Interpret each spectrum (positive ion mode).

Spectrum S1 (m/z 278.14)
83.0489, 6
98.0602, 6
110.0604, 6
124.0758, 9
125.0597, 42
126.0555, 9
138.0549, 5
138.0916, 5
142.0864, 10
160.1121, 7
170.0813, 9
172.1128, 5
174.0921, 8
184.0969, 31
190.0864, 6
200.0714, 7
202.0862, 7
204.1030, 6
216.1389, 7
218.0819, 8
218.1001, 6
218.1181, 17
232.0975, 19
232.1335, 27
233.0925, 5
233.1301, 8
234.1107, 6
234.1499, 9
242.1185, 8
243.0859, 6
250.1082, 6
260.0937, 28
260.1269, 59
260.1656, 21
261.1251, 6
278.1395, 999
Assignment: By mass alone: 170.0813 C8H12NO3+, 142.0864 C7H12NO2+, 126.0555 C6H8NO2+, 125.0597 C7H9O2+, 124.0758 C7H10NO+. RT 1.7 min.

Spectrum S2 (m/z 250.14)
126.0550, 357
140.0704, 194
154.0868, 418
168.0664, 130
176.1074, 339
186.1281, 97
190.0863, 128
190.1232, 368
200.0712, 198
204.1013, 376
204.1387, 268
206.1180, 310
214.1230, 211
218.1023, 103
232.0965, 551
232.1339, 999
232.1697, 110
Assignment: By mass alone: 154.0868 C8H12NO2+, 126.0550 C6H8NO2+. RT 1.7 min.

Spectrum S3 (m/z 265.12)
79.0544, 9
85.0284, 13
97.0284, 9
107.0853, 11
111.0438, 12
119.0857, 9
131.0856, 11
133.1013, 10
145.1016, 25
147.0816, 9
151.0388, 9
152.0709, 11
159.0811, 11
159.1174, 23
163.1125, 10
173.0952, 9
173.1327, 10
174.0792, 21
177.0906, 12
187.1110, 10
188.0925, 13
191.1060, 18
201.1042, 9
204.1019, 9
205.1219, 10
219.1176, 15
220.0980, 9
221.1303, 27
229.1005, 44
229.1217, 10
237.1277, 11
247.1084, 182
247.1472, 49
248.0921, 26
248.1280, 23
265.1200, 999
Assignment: By mass alone: 159.1174 C12H15+, 152.0709 C8H10NO2+, 145.1016 C11H13+, 131.0856 C10H11+, 85.0284 C4H5O2+. RT 1.7 min.

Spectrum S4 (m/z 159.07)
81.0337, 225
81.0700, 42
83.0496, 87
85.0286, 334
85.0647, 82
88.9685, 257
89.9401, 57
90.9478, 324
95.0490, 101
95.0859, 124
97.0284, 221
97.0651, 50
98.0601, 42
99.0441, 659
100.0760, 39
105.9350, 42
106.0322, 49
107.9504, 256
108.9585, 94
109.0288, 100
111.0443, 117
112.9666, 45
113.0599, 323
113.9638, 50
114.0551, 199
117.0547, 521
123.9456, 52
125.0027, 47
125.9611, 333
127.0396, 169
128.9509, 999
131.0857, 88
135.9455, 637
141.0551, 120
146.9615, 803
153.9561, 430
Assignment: Likely inorganic or metal-containing ion. This scan alone may not settle the call. RT 1.7 min.

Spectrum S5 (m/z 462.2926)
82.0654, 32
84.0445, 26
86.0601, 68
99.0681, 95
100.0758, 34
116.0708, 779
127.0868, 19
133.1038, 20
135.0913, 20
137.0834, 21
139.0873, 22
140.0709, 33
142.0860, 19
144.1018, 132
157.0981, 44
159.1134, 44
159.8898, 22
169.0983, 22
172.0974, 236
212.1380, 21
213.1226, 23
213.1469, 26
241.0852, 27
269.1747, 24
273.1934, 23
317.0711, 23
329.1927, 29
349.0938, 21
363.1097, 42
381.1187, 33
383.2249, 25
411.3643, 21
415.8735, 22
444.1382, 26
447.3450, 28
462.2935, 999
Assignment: By mass alone: 172.0974 C8H14NO3+, 116.0708 C5H10NO2+, 86.0601 C4H8NO+. RT 1.7 min.

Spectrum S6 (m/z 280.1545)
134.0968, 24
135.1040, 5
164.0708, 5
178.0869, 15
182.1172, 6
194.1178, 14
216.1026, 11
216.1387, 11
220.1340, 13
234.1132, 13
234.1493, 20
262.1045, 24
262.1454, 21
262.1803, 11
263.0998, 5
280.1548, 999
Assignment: By mass alone: 134.0968 C9H12N+. RT 1.7 min.

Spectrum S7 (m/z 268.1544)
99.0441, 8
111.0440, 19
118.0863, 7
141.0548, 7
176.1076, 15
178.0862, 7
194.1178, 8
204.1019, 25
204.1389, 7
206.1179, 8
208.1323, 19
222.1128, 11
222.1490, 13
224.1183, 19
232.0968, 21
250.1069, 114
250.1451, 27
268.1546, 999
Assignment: By mass alone: 141.0548 C7H9O3+, 118.0863 C5H12NO2+, 111.0440 C6H7O2+, 99.0441 C5H7O2+. RT 1.8 min.

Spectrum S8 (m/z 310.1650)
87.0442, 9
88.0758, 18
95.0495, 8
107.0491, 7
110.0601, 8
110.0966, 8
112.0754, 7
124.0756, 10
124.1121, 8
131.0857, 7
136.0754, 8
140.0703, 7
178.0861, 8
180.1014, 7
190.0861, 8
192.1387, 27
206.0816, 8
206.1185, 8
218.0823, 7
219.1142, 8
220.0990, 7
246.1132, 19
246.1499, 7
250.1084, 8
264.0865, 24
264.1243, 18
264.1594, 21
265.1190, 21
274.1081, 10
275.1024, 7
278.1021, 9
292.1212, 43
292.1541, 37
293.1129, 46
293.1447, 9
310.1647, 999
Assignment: By mass alone: 124.1121 C8H14N+, 110.0601 C6H8NO+, 95.0495 C6H7O+, 88.0758 C4H10NO+, 87.0442 C4H7O2+. RT 1.8 min.

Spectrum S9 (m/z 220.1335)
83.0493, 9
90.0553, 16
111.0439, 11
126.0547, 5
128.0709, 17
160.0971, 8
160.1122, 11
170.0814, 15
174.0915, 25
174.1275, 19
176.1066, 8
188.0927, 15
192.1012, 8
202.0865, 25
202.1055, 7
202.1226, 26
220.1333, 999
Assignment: By mass alone: 174.1275 C12H16N+, 160.1122 C11H14N+, 128.0709 C6H10NO2+, 90.0553 C3H8NO2+, 83.0493 C5H7O+. RT 1.8 min.

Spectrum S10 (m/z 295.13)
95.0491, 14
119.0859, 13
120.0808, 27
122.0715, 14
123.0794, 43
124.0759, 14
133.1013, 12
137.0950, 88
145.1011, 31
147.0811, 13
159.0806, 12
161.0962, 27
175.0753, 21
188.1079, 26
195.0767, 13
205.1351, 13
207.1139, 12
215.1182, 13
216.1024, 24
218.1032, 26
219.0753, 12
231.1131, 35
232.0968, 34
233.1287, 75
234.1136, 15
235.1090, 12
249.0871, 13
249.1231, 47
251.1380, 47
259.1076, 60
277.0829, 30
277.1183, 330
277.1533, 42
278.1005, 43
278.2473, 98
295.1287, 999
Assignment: By mass alone: 145.1011 C11H13+, 120.0808 C8H10N+. RT 1.9 min.

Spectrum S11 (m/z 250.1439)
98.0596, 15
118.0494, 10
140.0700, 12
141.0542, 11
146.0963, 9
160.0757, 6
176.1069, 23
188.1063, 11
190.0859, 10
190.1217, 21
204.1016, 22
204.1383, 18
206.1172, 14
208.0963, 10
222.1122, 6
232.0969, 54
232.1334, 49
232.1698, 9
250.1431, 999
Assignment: By mass alone: 146.0963 C10H12N+, 118.0494 C4H8NO3+. RT 1.9 min.

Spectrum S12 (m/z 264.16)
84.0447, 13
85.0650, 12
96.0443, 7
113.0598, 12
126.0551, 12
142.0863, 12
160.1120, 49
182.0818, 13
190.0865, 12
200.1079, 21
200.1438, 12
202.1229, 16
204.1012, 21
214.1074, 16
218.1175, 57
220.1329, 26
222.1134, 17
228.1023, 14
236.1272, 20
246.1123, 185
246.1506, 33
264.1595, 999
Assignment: By mass alone: 160.1120 C11H14N+, 142.0863 C7H12NO2+, 126.0551 C6H8NO2+, 85.0650 C5H9O+, 84.0447 C4H6NO+. RT 1.9 min.

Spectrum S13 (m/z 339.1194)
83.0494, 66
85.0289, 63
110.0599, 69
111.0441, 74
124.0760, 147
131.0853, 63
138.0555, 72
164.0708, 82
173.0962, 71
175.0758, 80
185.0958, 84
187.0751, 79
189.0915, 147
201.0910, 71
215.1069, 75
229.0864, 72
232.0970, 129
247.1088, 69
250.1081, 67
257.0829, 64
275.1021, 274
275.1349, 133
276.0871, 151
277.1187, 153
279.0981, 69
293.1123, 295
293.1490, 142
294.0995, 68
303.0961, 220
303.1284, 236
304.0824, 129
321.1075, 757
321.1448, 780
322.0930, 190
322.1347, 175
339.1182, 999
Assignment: By mass alone: 138.0555 C7H8NO2+, 124.0760 C7H10NO+, 111.0441 C6H7O2+, 85.0289 C4H5O2+, 83.0494 C5H7O+. RT 1.9 min.

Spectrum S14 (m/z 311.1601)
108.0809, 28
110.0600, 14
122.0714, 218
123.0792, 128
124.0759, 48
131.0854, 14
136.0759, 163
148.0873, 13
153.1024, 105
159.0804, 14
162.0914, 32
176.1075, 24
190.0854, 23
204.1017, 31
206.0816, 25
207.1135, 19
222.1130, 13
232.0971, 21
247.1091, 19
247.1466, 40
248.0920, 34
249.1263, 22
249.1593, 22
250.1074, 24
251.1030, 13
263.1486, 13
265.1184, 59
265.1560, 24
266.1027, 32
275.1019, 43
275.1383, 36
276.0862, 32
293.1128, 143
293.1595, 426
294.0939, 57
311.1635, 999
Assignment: Likely metal adduct ion. RT 1.9 min.

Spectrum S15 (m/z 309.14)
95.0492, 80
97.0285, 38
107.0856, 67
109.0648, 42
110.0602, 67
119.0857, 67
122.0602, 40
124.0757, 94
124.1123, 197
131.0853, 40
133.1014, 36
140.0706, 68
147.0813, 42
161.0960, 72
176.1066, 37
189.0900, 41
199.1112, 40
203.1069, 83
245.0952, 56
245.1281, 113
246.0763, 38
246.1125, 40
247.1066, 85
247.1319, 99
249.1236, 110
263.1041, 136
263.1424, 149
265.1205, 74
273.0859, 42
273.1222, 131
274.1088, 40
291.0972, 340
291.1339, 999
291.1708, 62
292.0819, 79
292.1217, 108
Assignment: By mass alone: 124.1123 C8H14N+, 119.0857 C9H11+, 110.0602 C6H8NO+, 107.0856 C8H11+, 95.0492 C6H7O+. RT 1.9 min.

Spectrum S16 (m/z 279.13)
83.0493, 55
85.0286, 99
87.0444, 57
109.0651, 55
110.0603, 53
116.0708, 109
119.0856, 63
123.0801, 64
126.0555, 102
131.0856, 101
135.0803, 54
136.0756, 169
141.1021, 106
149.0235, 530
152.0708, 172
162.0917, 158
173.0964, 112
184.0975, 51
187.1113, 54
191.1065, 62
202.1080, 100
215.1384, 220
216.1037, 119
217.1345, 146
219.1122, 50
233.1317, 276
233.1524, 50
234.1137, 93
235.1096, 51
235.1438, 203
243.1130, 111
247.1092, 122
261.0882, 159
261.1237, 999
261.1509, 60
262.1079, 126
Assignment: By mass alone: 152.0708 C8H10NO2+, 119.0856 C9H11+, 116.0708 C5H10NO2+, 87.0444 C4H7O2+, 85.0286 C4H5O2+. RT 1.9 min.

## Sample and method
Source given for the study: environmental samples
Instrument: Q Exactive
Study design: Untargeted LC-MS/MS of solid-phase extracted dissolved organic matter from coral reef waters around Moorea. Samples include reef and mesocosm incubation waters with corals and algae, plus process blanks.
Setting: coral reef, Moorea
Material: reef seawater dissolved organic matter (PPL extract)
Extract: solid-phase extraction (PPL)
Study: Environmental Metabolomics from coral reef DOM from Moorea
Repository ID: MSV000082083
